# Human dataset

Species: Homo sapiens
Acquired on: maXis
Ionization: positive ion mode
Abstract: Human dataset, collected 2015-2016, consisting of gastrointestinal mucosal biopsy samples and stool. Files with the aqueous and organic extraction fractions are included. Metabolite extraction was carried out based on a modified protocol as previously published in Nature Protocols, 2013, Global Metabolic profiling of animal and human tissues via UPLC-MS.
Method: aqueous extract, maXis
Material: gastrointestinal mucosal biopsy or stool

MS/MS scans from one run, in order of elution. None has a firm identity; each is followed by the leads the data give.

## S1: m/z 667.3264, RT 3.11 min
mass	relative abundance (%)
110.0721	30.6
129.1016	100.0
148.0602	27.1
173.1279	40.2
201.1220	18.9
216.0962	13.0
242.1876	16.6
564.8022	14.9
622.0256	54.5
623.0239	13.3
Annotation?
No annotation.

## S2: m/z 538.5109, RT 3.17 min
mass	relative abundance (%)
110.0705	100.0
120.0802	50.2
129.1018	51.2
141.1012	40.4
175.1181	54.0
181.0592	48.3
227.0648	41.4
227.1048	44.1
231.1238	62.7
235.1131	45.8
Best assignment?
Fragments with one fitting formula: 120.0802 C8H10N+, 110.0705 C5H8N3+. Possible markers: 120.0802 (phenylalanine immonium), 110.0705 (histidine immonium).

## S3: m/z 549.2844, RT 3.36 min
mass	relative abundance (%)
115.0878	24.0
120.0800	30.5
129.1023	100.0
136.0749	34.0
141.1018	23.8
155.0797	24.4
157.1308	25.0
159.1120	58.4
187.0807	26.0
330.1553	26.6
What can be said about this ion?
Fragments with one fitting formula: 141.1018 C7H13N2O+, 120.0800 C8H10N+. Possible markers: 120.0800 (phenylalanine immonium).

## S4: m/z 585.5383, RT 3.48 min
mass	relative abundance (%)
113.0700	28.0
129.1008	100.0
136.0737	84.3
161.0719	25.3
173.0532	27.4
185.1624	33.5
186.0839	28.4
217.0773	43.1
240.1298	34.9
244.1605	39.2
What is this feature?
Fragments with one fitting formula: 113.0700 C5H9N2O+.

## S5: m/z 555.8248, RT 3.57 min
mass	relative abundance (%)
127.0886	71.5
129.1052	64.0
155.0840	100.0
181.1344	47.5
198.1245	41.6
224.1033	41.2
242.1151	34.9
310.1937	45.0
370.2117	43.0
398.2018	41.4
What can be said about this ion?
Fragments with one fitting formula: 155.0840 C12H11+.

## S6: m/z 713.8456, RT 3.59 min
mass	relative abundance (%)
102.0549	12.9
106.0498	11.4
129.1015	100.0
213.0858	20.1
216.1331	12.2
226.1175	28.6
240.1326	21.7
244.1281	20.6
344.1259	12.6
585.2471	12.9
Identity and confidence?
Fragments with one fitting formula: 106.0498 C3H8NO3+, 102.0549 C4H8NO2+.

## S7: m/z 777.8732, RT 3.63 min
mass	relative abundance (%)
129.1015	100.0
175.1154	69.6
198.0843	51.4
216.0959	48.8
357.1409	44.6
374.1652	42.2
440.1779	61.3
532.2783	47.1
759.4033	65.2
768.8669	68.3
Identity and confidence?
No annotation.

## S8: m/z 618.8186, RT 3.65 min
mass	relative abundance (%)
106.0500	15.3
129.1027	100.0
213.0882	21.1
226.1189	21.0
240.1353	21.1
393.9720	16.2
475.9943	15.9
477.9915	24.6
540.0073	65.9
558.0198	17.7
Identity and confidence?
Fragments with one fitting formula: 106.0500 C3H8NO3+.

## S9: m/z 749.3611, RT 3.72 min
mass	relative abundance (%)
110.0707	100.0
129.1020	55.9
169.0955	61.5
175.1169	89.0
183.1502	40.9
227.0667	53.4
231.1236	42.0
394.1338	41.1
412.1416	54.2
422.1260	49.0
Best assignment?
No confident match or formula.

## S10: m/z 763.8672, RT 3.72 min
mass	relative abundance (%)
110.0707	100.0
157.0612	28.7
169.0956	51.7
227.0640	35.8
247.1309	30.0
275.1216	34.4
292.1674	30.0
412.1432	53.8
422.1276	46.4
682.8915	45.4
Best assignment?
Fragments with one fitting formula: 110.0707 C5H8N3+. Possible markers: 110.0707 (histidine immonium).

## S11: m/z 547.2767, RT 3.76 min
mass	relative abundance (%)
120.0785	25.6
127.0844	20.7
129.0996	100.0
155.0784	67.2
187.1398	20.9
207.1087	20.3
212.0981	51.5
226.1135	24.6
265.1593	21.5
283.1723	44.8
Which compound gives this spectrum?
Not annotated.

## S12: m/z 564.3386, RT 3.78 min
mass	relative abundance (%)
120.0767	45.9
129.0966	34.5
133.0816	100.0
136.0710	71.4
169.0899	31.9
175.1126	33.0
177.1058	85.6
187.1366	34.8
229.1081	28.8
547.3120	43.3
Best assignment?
Losses from the precursor: NH3 to 547.3120.

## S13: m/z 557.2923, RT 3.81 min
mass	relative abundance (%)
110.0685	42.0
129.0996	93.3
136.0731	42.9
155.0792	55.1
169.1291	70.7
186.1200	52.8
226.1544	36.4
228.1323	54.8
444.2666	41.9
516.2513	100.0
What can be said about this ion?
Unknown.

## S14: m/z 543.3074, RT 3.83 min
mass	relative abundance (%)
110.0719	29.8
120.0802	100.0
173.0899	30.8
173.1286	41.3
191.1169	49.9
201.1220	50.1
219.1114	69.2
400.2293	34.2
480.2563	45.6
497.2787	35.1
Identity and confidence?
Fragments with one fitting formula: 120.0802 C8H10N+. Possible markers: 120.0802 (phenylalanine immonium).

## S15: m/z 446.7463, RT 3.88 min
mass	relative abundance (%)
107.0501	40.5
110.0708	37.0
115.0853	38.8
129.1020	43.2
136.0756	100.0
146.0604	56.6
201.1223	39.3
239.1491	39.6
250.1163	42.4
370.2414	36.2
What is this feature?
Fragments with one fitting formula: 136.0756 C8H10NO+, 115.0853 C5H11N2O+. Possible markers: 136.0756 (tyrosine immonium).

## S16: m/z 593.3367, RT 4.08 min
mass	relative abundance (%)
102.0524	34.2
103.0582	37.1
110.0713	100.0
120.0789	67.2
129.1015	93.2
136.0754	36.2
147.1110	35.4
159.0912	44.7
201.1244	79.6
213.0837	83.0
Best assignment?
Fragments with one fitting formula: 159.0912 C10H11N2+, 136.0754 C8H10NO+. Possible markers: 159.0912 (tryptophan immonium), 136.0754 (tyrosine immonium).

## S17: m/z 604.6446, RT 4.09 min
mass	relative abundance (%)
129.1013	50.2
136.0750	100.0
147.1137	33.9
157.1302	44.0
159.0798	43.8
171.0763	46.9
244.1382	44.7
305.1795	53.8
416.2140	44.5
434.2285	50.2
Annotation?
Unassigned.

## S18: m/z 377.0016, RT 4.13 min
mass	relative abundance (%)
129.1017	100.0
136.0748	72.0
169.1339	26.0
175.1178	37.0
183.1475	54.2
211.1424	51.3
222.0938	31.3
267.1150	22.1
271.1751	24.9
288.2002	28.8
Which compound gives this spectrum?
Fragments with one fitting formula: 169.1339 C9H17N2O+.

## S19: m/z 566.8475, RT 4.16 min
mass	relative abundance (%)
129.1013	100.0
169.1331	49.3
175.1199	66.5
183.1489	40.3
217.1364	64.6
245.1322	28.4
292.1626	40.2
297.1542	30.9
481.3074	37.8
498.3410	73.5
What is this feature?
Fragments with one fitting formula: 169.1331 C9H17N2O+.

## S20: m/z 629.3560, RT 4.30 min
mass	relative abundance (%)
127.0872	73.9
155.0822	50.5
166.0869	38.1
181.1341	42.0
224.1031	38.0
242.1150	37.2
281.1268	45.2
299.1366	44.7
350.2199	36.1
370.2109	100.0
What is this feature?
Not annotated.

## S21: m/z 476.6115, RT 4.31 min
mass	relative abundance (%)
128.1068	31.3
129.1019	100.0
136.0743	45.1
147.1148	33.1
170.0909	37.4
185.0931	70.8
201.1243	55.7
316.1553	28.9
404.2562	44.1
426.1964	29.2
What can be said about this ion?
Fragments with one fitting formula: 170.0909 C7H12N3O2+, 128.1068 C7H14NO+.

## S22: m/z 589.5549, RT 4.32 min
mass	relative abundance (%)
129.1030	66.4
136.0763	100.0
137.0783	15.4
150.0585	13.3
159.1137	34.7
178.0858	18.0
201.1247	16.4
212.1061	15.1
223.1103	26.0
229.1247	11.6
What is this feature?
Unknown.

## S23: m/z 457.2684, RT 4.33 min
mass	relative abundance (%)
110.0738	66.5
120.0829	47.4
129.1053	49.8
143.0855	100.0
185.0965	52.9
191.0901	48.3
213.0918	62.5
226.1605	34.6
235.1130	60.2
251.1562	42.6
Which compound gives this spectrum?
Fragments with one fitting formula: 143.0855 C11H11+.

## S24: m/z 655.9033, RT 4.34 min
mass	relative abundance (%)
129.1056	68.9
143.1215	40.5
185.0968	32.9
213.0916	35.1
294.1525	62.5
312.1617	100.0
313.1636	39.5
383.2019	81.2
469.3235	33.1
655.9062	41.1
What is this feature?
Unassigned.

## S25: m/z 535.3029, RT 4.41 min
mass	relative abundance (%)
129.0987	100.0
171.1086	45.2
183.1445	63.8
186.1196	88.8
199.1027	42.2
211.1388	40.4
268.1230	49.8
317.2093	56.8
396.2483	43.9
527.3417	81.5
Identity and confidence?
Not annotated.

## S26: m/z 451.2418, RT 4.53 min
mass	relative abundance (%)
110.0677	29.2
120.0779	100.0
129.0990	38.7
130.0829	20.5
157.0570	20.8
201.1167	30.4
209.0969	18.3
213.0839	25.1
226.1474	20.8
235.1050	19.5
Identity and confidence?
Unknown.

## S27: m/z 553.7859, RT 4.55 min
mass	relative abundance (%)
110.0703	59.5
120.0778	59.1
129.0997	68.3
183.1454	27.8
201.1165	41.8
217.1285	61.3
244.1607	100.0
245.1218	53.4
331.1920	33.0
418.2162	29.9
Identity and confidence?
Fragments with one fitting formula: 110.0703 C5H8N3+. Possible markers: 110.0703 (histidine immonium).

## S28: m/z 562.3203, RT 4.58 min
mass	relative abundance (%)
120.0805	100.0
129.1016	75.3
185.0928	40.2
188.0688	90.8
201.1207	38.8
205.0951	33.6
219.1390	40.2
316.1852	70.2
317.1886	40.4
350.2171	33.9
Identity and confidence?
Fragments with one fitting formula: 120.0805 C8H10N+. Possible markers: 120.0805 (phenylalanine immonium).

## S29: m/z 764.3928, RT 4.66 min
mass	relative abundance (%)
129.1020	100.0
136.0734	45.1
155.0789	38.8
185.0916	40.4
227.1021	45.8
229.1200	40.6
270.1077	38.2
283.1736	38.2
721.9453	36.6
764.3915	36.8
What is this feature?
No confident match or formula.

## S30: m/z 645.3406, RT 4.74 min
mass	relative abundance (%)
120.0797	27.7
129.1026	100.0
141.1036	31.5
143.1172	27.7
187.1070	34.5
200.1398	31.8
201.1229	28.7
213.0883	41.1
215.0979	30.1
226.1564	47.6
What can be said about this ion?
Fragments with one fitting formula: 120.0797 C8H10N+. Possible markers: 120.0797 (phenylalanine immonium).

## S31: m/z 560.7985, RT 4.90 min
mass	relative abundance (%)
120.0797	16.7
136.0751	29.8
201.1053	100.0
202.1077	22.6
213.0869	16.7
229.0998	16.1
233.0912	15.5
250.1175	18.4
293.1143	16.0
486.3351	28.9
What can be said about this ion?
Fragments with one fitting formula: 120.0797 C8H10N+. Possible markers: 120.0797 (phenylalanine immonium).

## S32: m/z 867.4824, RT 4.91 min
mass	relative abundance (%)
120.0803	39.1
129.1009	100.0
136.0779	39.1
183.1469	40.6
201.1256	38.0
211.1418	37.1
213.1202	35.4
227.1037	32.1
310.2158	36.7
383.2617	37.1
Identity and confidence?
Fragments with one fitting formula: 120.0803 C8H10N+. Possible markers: 120.0803 (phenylalanine immonium).

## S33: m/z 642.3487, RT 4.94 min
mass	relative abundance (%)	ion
120.0793	27.6
129.1022	50.9
136.0753	45.9	C8H10NO+
201.1247	33.1	C12H15N3+•
213.0867	23.8	C9H13N2O4+
221.1286	100.0	C12H17N2O2+
226.1531	37.5	C11H20N3O2+
235.1440	37.4	C13H19N2O2+
249.1219	36.3	C13H17N2O3+
263.1366	27.7
What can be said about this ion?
Ion formula probably C33H48N5O8+. Confidence 0.52.

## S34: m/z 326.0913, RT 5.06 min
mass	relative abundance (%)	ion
209.0682	16.8	C11H7N5+•
223.0820	13.6
244.0383	23.1	C11H7ClN5+
249.0875	15.4	C13H9N6+
250.0918	21.0
285.0648	17.6	C13H10ClN6+
290.1129	14.7	C15H12N7+
291.1214	100.0	C15H13N7+•
292.1250	20.0
326.0925	93.9	C15H13ClN7+ precursor
Which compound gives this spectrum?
Ion formula probably C15H13ClN7+. Confidence 0.69.
